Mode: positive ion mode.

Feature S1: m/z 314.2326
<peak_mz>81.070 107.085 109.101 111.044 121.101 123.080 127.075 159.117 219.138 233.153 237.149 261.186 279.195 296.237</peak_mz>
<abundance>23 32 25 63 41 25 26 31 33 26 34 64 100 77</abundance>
<assignment>"C6H9+" "C8H11+" "C8H13+" "C6H7O2+" "C9H13+" "C8H11O+" "C7H11O2+" "C12H15+" "C14H19O2+" "C15H21O2+" "C14H21O3+" "C17H25O2+" "C17H27O3+" ""</assignment>
Interpretation: Likely formula C17H28O4 ([M+NH4]+, ion C17H32NO4+). Retention time: 8.8 min.

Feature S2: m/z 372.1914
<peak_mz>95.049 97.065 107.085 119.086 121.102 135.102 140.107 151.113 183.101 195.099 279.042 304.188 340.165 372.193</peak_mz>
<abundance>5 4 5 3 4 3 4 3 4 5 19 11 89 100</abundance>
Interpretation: Mass differences fit CH4O to 340.165. Small ions: 107.085 C8H11+, 95.049 C6H7O+. Formula candidates: C20H26N3O4+ (score 0.29, explains 70%). Retention time: 9.1 min.

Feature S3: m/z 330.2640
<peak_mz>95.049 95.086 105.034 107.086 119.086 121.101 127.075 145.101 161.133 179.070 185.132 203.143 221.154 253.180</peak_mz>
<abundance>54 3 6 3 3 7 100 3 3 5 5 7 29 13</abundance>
<assignment>"C6H7O+" "" "C7H5O+" "" "" "C9H13+" "C7H11O2+" "" "" "" "" "" "" "C15H25O3+"</assignment>
Interpretation: Likely formula C18H32O4 ([M+NH4]+, ion C18H36NO4+). Retention time: 9.0 min.

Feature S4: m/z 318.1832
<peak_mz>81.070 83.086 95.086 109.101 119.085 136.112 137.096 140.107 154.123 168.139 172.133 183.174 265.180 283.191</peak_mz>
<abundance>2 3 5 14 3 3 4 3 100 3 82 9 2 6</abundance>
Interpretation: Small ions: 172.133 C9H18NO2+, 154.123 C9H16NO+, 109.101 C8H13+. Formula candidates: C16H29ClNO3+ (score 0.12, explains 90%). Retention time: 9.0 min.

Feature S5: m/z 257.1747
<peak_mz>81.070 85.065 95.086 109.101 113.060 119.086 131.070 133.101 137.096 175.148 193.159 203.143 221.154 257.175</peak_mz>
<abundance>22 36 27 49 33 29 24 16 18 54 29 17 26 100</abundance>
<assignment>"C6H9+" "C5H9O+" "C7H11+" "C8H13+" "C6H9O2+" "C9H11+" "C6H11O3+" "C10H13+" "C9H13O+" "C13H19+" "C13H21O+" "C14H19O+" "C14H21O2+" "precursor"</assignment>
Interpretation: A weak lead: FA 14:2;O2, C14H24O4, [M+H]+. Retention time: 8.7 min.

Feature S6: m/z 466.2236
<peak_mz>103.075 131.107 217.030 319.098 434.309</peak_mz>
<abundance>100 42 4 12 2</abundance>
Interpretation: Small ions: 131.107 C7H15O2+, 103.075 C5H11O2+. Formula candidates: C27H32NO6+ (score 0.14, explains 80%); C22H37NNaO6S+ (score 0.11, explains 87%). Retention time: 9.0 min.

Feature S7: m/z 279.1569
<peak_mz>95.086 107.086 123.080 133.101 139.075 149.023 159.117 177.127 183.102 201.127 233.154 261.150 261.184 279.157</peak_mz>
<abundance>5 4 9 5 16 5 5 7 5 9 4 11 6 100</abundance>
<assignment>"C7H11+" "C8H11+" "C8H11O+" "C10H13+" "C8H11O2+" "" "C12H15+" "C12H17O+" "C10H15O3+" "C14H17O+" "" "" "" "precursor"</assignment>
Interpretation: Best ion formula, uncertain: C14H24NaO4+. A better scan would help confirm this. Retention time: 8.7 min.

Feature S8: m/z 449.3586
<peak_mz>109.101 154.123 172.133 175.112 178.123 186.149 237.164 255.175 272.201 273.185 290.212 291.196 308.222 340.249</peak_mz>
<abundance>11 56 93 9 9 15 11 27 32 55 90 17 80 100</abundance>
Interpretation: Small ions: 172.133 C9H18NO2+, 154.123 C9H16NO+, 109.101 C8H13+. Retention time: 8.9 min.

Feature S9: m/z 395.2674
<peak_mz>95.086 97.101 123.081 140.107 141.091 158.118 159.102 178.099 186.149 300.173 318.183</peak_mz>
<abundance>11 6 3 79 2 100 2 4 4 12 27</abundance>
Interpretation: Small ions: 158.118 C8H16NO2+, 140.107 C8H14NO+, 97.101 C7H13+, 95.086 C7H11+. Retention time: 9.0 min.

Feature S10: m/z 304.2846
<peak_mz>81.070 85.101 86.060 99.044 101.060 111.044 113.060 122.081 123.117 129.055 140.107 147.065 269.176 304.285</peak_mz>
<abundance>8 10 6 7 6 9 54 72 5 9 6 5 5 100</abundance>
<assignment>"C6H9+" "C6H13+" "C4H8NO+" "C5H7O2+" "C5H9O2+" "" "C6H9O2+" "C4H12NO3+" "C9H15+" "" "C8H14NO+" "" "" "precursor"</assignment>
Interpretation: Best ion formula, uncertain: C17H38NO3+. Retention time: 8.9 min.
Ranked candidates for C17H37NO3 [M+H]+: N,N-bis(2-hydroxyethyl)tridecan-1-amine oxide, CCCCCCCCCCCCC[N+]([O-])(CCO)CCO: 44%; not listed: 56%

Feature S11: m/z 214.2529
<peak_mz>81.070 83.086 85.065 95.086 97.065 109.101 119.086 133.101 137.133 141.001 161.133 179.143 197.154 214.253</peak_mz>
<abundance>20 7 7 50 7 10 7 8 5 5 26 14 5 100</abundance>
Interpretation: Best ion formula, uncertain: C14H32N+. Retention time: 8.7 min.

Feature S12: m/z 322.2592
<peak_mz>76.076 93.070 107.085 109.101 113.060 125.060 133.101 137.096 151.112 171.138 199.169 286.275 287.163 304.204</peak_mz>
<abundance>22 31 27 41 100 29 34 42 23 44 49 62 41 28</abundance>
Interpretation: Small ions: 113.060 C6H9O2+, 109.101 C8H13+, 107.085 C8H11+, 93.070 C7H9+, 76.076 C3H10NO+. Retention time: 8.8 min.

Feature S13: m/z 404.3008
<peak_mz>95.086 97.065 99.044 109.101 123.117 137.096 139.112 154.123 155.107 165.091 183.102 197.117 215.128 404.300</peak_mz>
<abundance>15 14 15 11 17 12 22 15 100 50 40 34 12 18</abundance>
<assignment>"C7H11+" "C6H9O+" "C5H7O2+" "C8H13+" "C9H15+" "C9H13O+" "C9H15O+" "C9H16NO+" "C9H15O2+" "C10H13O2+" "C10H15O3+" "C11H17O3+" "C11H19O4+" "precursor"</assignment>
Interpretation: Likely formula C21H38O6 ([M+NH4]+, ion C21H42NO6+). Retention time: 9.0 min.

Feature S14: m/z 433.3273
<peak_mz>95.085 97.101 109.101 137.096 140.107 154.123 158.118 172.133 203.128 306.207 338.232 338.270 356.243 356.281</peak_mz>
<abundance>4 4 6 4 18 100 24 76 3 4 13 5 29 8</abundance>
<assignment>"C7H11+" "" "C8H13+" "" "C8H14NO+" "C9H16NO+" "C8H16NO2+" "C9H18NO2+" "" "" "C19H32NO4+" "C20H36NO3+" "C19H34NO5+" ""</assignment>
Interpretation: Best ion formula, uncertain: C22H45N2O6+. Another ion of the same compound would help confirm this. Retention time: 8.7 min.

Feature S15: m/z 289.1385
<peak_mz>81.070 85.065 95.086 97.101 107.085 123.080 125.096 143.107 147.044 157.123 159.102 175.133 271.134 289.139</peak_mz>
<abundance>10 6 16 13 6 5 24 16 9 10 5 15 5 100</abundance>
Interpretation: Small ions: 159.102 C8H15O3+, 157.123 C9H17O2+, 143.107 C8H15O2+, 125.096 C8H13O+, 123.080 C8H11O+, 107.085 C8H11+, 97.101 C7H13+, 95.086 C7H11+, 85.065 C5H9O+, 81.070 C6H9+. Retention time: 8.7 min.

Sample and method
Source given for the study: environmental samples
Instrument: Q Exactive
Study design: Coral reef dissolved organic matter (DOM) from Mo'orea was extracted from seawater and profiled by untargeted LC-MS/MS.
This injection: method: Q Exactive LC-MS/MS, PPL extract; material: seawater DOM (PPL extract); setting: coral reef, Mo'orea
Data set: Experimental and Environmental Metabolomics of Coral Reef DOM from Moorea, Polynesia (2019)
